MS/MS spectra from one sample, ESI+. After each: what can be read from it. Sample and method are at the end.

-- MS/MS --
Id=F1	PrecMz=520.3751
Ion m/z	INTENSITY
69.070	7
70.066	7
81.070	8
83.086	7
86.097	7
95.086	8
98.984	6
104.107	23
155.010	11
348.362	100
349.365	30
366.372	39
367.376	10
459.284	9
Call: Fragments with one fitting formula: 104.107 C5H14NO+, 95.086 C7H11+, 86.097 C5H12N+, 83.086 C6H11+, 81.070 C6H9+, 70.066 C4H8N+, 69.070 C5H9+. Commonly read as 104.107 (choline), though other structures fit. No confident formula. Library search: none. It comes off at 729 s.

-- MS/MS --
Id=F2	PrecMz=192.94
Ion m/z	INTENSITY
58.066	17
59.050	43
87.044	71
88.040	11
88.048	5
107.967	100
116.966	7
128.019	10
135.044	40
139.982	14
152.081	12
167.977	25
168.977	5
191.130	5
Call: No confident formula. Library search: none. It comes off at 741 s.

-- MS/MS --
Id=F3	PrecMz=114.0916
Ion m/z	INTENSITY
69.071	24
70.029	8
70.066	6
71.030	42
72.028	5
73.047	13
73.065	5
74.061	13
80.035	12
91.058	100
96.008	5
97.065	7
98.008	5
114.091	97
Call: Fragments with one fitting formula: 97.065 C6H9O+, 74.061 C3H8NO+, 70.066 C4H8N+, 70.029 C3H4NO+, 69.071 C5H9+. No confident formula. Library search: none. It comes off at 735 s.

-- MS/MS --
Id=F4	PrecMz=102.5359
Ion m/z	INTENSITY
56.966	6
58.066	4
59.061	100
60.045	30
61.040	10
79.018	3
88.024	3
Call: No confident formula. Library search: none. It comes off at 756 s.

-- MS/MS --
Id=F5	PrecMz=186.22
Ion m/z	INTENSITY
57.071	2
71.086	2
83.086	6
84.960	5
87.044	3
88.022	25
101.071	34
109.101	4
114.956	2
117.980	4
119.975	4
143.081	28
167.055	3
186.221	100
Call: No confident formula. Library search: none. It comes off at 735 s.

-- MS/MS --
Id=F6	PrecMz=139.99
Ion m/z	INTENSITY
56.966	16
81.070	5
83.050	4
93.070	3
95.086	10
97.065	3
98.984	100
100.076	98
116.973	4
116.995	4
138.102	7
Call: No confident formula. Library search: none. It comes off at 738 s.

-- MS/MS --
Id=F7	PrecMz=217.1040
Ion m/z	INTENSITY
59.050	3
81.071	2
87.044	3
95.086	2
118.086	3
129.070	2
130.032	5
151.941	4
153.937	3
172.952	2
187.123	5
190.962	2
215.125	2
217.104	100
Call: Fragments with one fitting formula: 129.070 C10H9+, 81.071 C6H9+, 59.050 C3H7O+. No confident formula. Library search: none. It comes off at 729 s.

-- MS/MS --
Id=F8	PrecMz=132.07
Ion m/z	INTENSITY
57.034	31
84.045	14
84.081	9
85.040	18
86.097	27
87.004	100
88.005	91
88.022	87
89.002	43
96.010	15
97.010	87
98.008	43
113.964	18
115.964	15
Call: Fragments with one fitting formula: 86.097 C5H12N+. Commonly read as 86.097 (leucine or isoleucine immonium), though other structures fit. No confident formula. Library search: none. It comes off at 744 s.

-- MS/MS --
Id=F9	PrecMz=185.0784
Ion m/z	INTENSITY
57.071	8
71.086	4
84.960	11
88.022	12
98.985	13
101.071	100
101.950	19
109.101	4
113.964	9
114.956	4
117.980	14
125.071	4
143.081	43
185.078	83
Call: Fragments with one fitting formula: 143.081 C6H11N2O2+, 57.071 C4H9+. No confident formula. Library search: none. It comes off at 736 s.

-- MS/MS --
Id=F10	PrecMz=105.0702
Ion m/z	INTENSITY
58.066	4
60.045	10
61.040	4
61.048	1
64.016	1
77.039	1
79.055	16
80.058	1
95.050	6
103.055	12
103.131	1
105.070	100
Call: Fragments with one fitting formula: 103.055 C8H7+, 79.055 C6H7+. No confident formula. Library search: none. It comes off at 755 s.

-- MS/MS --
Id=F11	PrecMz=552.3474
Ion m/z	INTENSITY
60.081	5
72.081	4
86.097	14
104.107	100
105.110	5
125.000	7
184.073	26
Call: Fragments with one fitting formula: 104.107 C5H14NO+, 86.097 C5H12N+. Commonly read as 104.107 (choline), though other structures fit. No confident formula. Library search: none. It comes off at 750 s.

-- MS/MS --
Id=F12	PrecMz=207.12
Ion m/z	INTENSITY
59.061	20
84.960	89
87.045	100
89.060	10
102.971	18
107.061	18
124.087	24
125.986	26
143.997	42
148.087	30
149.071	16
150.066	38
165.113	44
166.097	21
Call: Fragments with one fitting formula: 124.087 C6H10N3+. No confident formula. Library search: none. It comes off at 746 s.

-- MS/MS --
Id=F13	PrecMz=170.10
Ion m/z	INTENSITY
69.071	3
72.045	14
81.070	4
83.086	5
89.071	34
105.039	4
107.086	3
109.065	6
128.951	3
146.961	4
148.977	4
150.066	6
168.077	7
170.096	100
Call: Fragments with one fitting formula: 107.086 C8H11+, 89.071 C3H9N2O+, 83.086 C6H11+, 81.070 C6H9+, 69.071 C5H9+. No confident formula. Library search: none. It comes off at 739 s.

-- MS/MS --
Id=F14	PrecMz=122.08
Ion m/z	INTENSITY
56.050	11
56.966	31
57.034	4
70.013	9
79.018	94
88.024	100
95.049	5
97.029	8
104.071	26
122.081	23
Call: Fragments with one fitting formula: 104.071 C4H10NO2+. No confident formula. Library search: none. It comes off at 744 s.

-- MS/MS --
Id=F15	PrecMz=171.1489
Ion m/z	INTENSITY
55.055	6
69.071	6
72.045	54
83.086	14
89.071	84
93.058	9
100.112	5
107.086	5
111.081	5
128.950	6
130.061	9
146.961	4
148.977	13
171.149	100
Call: Fragments with one fitting formula: 111.081 C7H11O+, 100.112 C6H14N+, 89.071 C3H9N2O+, 83.086 C6H11+, 72.045 C3H6NO+, 69.071 C5H9+. No confident formula. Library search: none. It comes off at 733 s.

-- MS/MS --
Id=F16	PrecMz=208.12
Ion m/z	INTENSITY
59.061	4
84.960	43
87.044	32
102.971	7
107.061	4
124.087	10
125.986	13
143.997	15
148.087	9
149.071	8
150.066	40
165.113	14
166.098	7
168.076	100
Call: Fragments with one fitting formula: 166.098 C8H12N3O+, 124.087 C6H10N3+, 87.044 C4H7O2+. No confident formula. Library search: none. It comes off at 750 s.

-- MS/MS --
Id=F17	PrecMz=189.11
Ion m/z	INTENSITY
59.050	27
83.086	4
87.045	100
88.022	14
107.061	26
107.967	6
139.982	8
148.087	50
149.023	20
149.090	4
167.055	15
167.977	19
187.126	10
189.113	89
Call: Fragments with one fitting formula: 107.061 C6H7N2+. No confident formula. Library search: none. It comes off at 729 s.

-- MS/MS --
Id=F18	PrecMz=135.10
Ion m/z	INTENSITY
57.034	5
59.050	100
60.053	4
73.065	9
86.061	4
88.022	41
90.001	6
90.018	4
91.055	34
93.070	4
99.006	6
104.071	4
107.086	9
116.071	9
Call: Fragments with one fitting formula: 59.050 C3H7O+. No confident formula. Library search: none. It comes off at 731 s.

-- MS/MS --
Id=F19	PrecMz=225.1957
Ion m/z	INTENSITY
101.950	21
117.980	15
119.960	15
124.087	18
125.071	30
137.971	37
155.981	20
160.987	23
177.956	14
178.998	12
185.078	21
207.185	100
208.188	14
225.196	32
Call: Fragments with one fitting formula: 125.071 C6H9N2O+. No confident formula. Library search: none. It comes off at 732 s.

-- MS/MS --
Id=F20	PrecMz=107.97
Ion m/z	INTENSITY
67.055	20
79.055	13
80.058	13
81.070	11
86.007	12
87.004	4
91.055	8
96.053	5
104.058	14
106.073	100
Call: No confident formula. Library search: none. It comes off at 739 s.

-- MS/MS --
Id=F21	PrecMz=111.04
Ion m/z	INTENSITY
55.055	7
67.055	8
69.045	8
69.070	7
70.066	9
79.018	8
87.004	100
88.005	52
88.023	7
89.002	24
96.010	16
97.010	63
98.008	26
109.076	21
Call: No confident formula. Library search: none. It comes off at 732 s.

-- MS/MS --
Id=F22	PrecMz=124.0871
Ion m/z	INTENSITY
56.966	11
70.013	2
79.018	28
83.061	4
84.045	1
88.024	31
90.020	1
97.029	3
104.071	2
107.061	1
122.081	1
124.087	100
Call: Fragments with one fitting formula: 83.061 C4H7N2+. No confident formula. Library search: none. It comes off at 749 s.

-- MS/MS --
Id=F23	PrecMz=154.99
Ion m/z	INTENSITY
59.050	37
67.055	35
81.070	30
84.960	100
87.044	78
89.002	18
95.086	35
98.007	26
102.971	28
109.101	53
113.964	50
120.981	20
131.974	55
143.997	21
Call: No confident formula. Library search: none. It comes off at 730 s.

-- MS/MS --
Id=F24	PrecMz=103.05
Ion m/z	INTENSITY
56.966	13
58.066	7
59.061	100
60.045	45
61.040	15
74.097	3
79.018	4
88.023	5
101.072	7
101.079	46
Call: Fragments with one fitting formula: 60.045 C2H6NO+, 59.061 C2H7N2+. No confident formula. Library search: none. It comes off at 747 s.

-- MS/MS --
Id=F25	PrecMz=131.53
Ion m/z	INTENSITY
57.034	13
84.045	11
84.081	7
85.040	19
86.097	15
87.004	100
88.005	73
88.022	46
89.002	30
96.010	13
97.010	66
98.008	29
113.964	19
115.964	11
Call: No confident formula. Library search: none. It comes off at 746 s.

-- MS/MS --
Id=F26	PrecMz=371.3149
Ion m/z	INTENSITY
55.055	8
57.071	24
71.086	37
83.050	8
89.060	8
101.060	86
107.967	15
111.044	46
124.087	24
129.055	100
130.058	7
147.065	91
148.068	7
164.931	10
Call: Fragments with one fitting formula: 129.055 C6H9O3+, 124.087 C6H10N3+, 111.044 C6H7O2+, 101.060 C5H9O2+, 89.060 C4H9O2+, 83.050 C5H7O+, 71.086 C5H11+. No confident formula. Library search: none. It comes off at 748 s.

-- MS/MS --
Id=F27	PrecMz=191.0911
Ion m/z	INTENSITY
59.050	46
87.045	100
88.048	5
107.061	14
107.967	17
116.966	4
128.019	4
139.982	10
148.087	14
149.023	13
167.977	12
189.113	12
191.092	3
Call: Fragments with one fitting formula: 107.061 C6H7N2+, 87.045 C4H7O2+, 59.050 C3H7O+. No confident formula. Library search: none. It comes off at 729 s.

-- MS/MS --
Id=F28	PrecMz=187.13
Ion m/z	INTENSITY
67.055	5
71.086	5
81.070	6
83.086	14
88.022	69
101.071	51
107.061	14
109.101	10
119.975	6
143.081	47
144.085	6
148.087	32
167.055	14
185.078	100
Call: No confident formula. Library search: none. It comes off at 741 s.

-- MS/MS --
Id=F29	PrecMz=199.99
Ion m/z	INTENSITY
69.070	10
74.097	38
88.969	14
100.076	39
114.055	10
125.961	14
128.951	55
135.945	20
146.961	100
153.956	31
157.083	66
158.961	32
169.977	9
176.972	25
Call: Likely inorganic or metal-containing ion. Confidence 0.80. It comes off at 749 s.

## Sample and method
Organism or sample type: Nostoc punctiforme
Mass spectrometer: Q Exactive
Preparation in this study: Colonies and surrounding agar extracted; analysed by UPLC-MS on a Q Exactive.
Extract: colony and surrounding agar
Medium: BG11 agar (with nitrogen)
Strain: ATCC 29133 (PCC 73102)
Genotype: pks2 knockout
Dataset: Nostoc punctiforme ATCC 29133
